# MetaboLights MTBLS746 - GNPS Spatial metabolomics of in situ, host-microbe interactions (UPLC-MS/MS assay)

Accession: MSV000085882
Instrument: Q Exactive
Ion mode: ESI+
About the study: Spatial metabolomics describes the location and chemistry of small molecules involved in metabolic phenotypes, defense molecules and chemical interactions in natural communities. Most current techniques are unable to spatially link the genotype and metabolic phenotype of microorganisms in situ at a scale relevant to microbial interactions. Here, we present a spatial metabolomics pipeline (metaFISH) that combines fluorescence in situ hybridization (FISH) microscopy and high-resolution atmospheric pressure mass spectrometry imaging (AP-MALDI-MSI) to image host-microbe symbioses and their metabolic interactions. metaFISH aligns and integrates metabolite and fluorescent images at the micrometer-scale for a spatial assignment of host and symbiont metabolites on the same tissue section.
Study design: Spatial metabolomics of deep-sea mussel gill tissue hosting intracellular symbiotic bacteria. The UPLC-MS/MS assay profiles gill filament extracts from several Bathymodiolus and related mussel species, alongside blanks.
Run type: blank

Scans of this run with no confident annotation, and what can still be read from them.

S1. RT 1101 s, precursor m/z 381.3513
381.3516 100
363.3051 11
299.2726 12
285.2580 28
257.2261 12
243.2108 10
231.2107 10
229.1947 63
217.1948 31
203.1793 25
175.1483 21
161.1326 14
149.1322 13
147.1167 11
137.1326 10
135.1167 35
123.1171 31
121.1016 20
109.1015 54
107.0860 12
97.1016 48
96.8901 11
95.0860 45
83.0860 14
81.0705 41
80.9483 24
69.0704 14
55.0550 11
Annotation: Composition C28H45+; not identified further. Class: Steroids and steroid derivatives. Confidence 0.98.
Peak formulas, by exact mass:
55.0550 = C4H7+
69.0704 = C5H9+
81.0705 = C6H9+
83.0860 = C6H11+
95.0860 = C7H11+
97.1016 = C7H13+
107.0860 = C8H11+
109.1015 = C8H13+
121.1016 = C9H13+
123.1171 = C9H15+
135.1167 = C10H15+
137.1326 = C10H17+
147.1167 = C11H15+
149.1322 = C11H17+
161.1326 = C12H17+
175.1483 = C13H19+
203.1793 = C15H23+ (C13H22 lost)
217.1948 = C16H25+ (C12H20 lost)
231.2107 = C17H27+ (C11H18 lost)
243.2108 = C18H27+ (C10H18 lost)
257.2261 = C19H29+ (C9H16 lost)
285.2580 = C21H33+ (C7H12 lost)
381.3516 = C28H45+ precursor

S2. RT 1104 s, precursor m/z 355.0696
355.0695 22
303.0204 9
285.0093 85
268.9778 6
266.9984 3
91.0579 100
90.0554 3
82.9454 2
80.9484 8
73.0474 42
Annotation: Reads as siloxane background ion. Confidence 0.95.

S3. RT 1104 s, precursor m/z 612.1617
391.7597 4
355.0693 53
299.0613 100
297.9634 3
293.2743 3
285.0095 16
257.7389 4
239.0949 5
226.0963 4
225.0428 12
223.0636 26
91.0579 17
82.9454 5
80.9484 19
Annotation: Reads as siloxane background ion. Confidence 0.95.

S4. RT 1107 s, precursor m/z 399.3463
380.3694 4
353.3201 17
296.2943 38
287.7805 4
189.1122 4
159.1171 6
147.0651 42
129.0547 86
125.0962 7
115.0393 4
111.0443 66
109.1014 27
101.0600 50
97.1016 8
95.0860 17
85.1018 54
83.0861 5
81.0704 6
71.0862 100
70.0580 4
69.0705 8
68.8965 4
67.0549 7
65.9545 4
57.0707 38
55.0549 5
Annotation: Ion C24H47O4+, likely [M+H]+ of C24H46O4; structure open. Class: Fatty Acyls. Confidence 0.97.
Candidates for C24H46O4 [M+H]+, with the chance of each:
bis(7-methyloctyl) hexanedioate, CC(C)CCCCCCOC(=O)CCCCC(=O)OCCCCCCC(C)C 16%
dinonyl hexanedioate, CCCCCCCCCOC(=O)CCCCC(=O)OCCCCCCCCC 3%
other 81%
Peak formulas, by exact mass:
55.0549 = C4H7+
57.0707 = C4H9+
67.0549 = C5H7+
69.0705 = C5H9+
71.0862 = C5H11+
81.0704 = C6H9+
83.0861 = C6H11+
85.1018 = C6H13+
95.0860 = C7H11+
97.1016 = C7H13+
101.0600 = C5H9O2+
109.1014 = C8H13+
111.0443 = C6H7O2+
115.0393 = C5H7O3+
125.0962 = C8H13O+
129.0547 = C6H9O3+
147.0651 = C6H11O4+
159.1171 = C12H15+
189.1122 = C9H17O4+

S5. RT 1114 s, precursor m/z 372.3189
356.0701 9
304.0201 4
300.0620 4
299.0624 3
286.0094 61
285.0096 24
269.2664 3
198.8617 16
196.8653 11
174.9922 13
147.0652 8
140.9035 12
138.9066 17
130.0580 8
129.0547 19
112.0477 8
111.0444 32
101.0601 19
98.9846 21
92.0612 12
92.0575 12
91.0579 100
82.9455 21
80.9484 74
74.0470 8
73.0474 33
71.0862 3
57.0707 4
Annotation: Composition C22H43O4+; not identified further. What was isolated is the M+1 isotope of that ion.

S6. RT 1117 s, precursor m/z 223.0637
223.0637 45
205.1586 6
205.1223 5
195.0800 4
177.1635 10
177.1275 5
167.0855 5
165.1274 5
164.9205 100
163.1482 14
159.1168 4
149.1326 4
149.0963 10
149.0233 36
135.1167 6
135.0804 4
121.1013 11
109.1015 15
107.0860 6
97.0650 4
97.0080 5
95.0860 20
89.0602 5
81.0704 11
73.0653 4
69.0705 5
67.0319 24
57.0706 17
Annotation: Small ions: 107.0860 C8H11+, 95.0860 C7H11+, 89.0602 C4H9O2+, 81.0704 C6H9+, 57.0706 C4H9+. No confident formula. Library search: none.

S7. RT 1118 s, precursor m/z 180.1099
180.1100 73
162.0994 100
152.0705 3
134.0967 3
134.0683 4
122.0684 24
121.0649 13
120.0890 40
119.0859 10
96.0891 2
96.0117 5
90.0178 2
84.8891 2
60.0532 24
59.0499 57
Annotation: Mass differences fit H2O to 162.0994, C2H4O2 to 120.0890. Small ions: 59.0499 C3H7O+. No confident formula. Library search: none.

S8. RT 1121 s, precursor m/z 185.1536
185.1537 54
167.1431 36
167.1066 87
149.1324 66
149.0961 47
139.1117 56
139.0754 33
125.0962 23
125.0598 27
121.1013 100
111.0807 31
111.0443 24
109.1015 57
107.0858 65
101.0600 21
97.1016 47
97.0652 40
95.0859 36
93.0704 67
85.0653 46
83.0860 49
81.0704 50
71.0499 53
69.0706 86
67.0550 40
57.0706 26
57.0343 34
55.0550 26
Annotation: [M+H]+ of C11H20O2; a weak lead is delta-Undecalactone, CCCCCCC1CCCC(=O)O1 or something close to it. Confidence 0.60.
Candidates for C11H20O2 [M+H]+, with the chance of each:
delta-Undecalactone, CCCCCCC1CCCC(=O)O1 16%
CCCCCCC1(C)CCC(=O)O1 4%
other 80%
Peak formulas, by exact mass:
55.0550 = C4H7+ (C7H14O2 lost)
57.0343 = C3H5O+ (C8H16O lost)
57.0706 = C4H9+ (C7H12O2 lost)
67.0550 = C5H7+ (C6H14O2 lost)
69.0706 = C5H9+ (C6H12O2 lost)
71.0499 = C4H7O+ (C7H14O lost)
81.0704 = C6H9+ (C5H12O2 lost)
83.0860 = C6H11+ (C5H10O2 lost)
85.0653 = C5H9O+ (C6H12O lost)
93.0704 = C7H9+ (C4H12O2 lost)
95.0859 = C7H11+ (C4H10O2 lost)
97.0652 = C6H9O+ (C5H12O lost)
97.1016 = C7H13+ (C4H8O2 lost)
101.0600 = C5H9O2+ (C6H12 lost)
107.0858 = C8H11+ (C3H10O2 lost)
109.1015 = C8H13+ (C3H8O2 lost)
111.0807 = C7H11O+ (C4H10O lost)
121.1013 = C9H13+ (C2H8O2 lost)
125.0962 = C8H13O+ (C3H8O lost)
139.1117 = C9H15O+ (C2H6O lost)
149.1324 = C11H17+ (2 H2O lost)
167.1431 = C11H19O+ (H2O lost)
185.1537 = C11H21O2+ precursor

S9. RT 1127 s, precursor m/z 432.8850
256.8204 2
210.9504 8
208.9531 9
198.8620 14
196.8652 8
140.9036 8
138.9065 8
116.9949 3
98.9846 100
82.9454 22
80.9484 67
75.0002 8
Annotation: Reads as inorganic or metal-containing ion. Confidence 0.80.

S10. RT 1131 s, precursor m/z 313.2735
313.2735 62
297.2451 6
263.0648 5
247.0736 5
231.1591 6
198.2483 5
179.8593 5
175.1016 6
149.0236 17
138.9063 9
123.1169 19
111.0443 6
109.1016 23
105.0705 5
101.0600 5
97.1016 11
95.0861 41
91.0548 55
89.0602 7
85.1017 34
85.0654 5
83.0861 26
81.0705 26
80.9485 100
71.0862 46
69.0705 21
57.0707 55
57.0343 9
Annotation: Composition C19H37O3+; not identified further. Confidence 1.00.
Peak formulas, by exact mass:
57.0343 = C3H5O+
57.0707 = C4H9+
69.0705 = C5H9+
71.0862 = C5H11+
81.0705 = C6H9+
83.0861 = C6H11+
85.0654 = C5H9O+
85.1017 = C6H13+
91.0548 = C7H7+
95.0861 = C7H11+
97.1016 = C7H13+
101.0600 = C5H9O2+
105.0705 = C8H9+
109.1016 = C8H13+
111.0443 = C6H7O2+
123.1169 = C9H15+ (C10H22O3 lost)
313.2735 = C19H37O3+ precursor

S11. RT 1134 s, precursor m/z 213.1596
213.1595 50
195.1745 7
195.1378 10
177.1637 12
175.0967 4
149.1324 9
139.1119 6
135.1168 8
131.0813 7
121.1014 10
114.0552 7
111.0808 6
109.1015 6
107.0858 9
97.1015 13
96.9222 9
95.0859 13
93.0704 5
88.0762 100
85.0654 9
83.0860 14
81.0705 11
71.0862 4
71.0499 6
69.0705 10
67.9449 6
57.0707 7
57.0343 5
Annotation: Ion C11H21N2O2+, likely [M+H]+ of C11H20N2O2; structure open. Confidence 0.77.
Peak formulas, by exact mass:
57.0343 = C3H5O+ (C8H16N2O lost)
57.0707 = C4H9+ (C7H12N2O2 lost)
69.0705 = C5H9+ (C6H12N2O2 lost)
71.0499 = C4H7O+ (C7H14N2O lost)
71.0862 = C5H11+ (C6H10N2O2 lost)
81.0705 = C6H9+ (C5H12N2O2 lost)
83.0860 = C6H11+ (C5H10N2O2 lost)
85.0654 = C5H9O+ (C6H12N2O lost)
88.0762 = C4H10NO+ (C7H11NO lost)
93.0704 = C7H9+ (C4H12N2O2 lost)
95.0859 = C7H11+ (C4H10N2O2 lost)
97.1015 = C7H13+ (C4H8N2O2 lost)
107.0858 = C8H11+ (C3H10N2O2 lost)
109.1015 = C8H13+ (C3H8N2O2 lost)
111.0808 = C7H11O+ (C4H10N2O lost)
114.0552 = C5H8NO2+ (C6H13N lost)
121.1014 = C9H13+ (C2H8N2O2 lost)
131.0813 = C5H11N2O2+ (C6H10 lost)
135.1168 = C10H15+ (CH6N2O2 lost)
139.1119 = C9H15O+ (C2H6N2O lost)
213.1595 = C11H21N2O2+ precursor

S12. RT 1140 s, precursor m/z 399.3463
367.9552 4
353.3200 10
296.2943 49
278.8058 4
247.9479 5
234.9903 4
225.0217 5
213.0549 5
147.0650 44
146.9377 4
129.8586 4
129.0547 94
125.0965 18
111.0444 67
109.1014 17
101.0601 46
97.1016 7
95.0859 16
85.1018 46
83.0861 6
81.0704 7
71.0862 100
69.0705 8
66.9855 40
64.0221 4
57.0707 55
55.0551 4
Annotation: Ion C24H47O4+, likely [M+H]+ of C24H46O4; structure open. Class: Fatty Acyls. Confidence 0.96.
Candidates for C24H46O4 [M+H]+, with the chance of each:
bis(7-methyloctyl) hexanedioate, CC(C)CCCCCCOC(=O)CCCCC(=O)OCCCCCCC(C)C 16%
dinonyl hexanedioate, CCCCCCCCCOC(=O)CCCCC(=O)OCCCCCCCCC 3%
other 81%
Peak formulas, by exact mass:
55.0551 = C4H7+
57.0707 = C4H9+
69.0705 = C5H9+
71.0862 = C5H11+
81.0704 = C6H9+
83.0861 = C6H11+
85.1018 = C6H13+
95.0859 = C7H11+
97.1016 = C7H13+
101.0601 = C5H9O2+
109.1014 = C8H13+
111.0444 = C6H7O2+
125.0965 = C8H13O+
129.0547 = C6H9O3+
147.0650 = C6H11O4+

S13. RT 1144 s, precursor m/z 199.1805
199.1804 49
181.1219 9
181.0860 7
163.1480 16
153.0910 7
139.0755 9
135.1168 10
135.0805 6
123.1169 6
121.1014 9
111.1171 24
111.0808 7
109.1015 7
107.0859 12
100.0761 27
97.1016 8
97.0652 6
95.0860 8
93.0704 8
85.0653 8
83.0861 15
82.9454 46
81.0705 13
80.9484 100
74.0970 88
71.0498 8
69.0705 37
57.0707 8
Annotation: Best ion formula, uncertain: C11H23N2O+. The call may need more than this one scan. Confidence 0.81.
Candidates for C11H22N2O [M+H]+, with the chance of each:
3-cyclohexyl-1,1-diethylurea, CCN(CC)C(=O)NC1CCCCC1 10%
other 90%
Peak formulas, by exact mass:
57.0707 = C4H9+ (C7H14N2O lost)
69.0705 = C5H9+ (C6H14N2O lost)
71.0498 = C4H7O+ (C7H16N2 lost)
74.0970 = C4H12N+ (C7H11NO lost)
81.0705 = C6H9+ (C5H14N2O lost)
83.0861 = C6H11+ (C5H12N2O lost)
85.0653 = C5H9O+ (C6H14N2 lost)
93.0704 = C7H9+ (C4H14N2O lost)
95.0860 = C7H11+ (C4H12N2O lost)
97.0652 = C6H9O+ (C5H14N2 lost)
97.1016 = C7H13+ (C4H10N2O lost)
100.0761 = C5H10NO+ (C6H13N lost)
107.0859 = C8H11+ (C3H12N2O lost)
109.1015 = C8H13+ (C3H10N2O lost)
111.0808 = C7H11O+ (C4H12N2 lost)
111.1171 = C8H15+ (C3H8N2O lost)
121.1014 = C9H13+ (C2H10N2O lost)
123.1169 = C9H15+ (C2H8N2O lost)
135.1168 = C10H15+ (CH8N2O lost)
199.1804 = C11H23N2O+ precursor

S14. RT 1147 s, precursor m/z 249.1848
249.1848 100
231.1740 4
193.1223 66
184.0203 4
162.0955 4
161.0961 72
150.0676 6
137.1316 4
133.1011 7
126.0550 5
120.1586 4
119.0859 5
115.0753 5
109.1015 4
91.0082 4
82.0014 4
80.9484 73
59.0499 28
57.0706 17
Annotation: Ion C16H25O2+, likely [M+H]+ of C16H24O2; structure open. Confidence 0.96.
Peak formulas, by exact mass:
57.0706 = C4H9+ (C12H16O2 lost)
59.0499 = C3H7O+ (C13H18O lost)
109.1015 = C8H13+ (C8H12O2 lost)
115.0753 = C6H11O2+ (C10H14 lost)
119.0859 = C9H11+ (C7H14O2 lost)
133.1011 = C10H13+ (C6H12O2 lost)
161.0961 = C11H13O+ (C5H12O lost)
193.1223 = C12H17O2+ (C4H8 lost)
231.1740 = C16H23O+ (H2O lost)
249.1848 = C16H25O2+ precursor

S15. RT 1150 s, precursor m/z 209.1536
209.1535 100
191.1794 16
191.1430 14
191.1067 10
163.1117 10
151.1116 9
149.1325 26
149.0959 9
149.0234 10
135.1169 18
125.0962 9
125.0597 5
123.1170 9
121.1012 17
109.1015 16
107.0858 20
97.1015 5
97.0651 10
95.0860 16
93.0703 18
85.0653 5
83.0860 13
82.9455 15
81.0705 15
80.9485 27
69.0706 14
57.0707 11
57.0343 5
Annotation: Composition C13H21O2+; not identified further. Confidence 1.00.
Peak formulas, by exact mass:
57.0343 = C3H5O+ (C10H16O lost)
57.0707 = C4H9+ (C9H12O2 lost)
69.0706 = C5H9+ (C8H12O2 lost)
81.0705 = C6H9+ (C7H12O2 lost)
83.0860 = C6H11+ (C7H10O2 lost)
85.0653 = C5H9O+ (C8H12O lost)
93.0703 = C7H9+ (C6H12O2 lost)
95.0860 = C7H11+ (C6H10O2 lost)
97.0651 = C6H9O+ (C7H12O lost)
97.1015 = C7H13+ (C6H8O2 lost)
107.0858 = C8H11+ (C5H10O2 lost)
109.1015 = C8H13+ (C5H8O2 lost)
121.1012 = C9H13+ (C4H8O2 lost)
123.1170 = C9H15+ (C4H6O2 lost)
125.0597 = C7H9O2+ (C6H12 lost)
125.0962 = C8H13O+ (C5H8O lost)
135.1169 = C10H15+ (C3H6O2 lost)
149.0959 = C10H13O+ (C3H8O lost)
149.1325 = C11H17+ (C2H4O2 lost)
151.1116 = C10H15O+ (C3H6O lost)
163.1117 = C11H15O+ (C2H6O lost)
191.1430 = C13H19O+ (H2O lost)
209.1535 = C13H21O2+ precursor
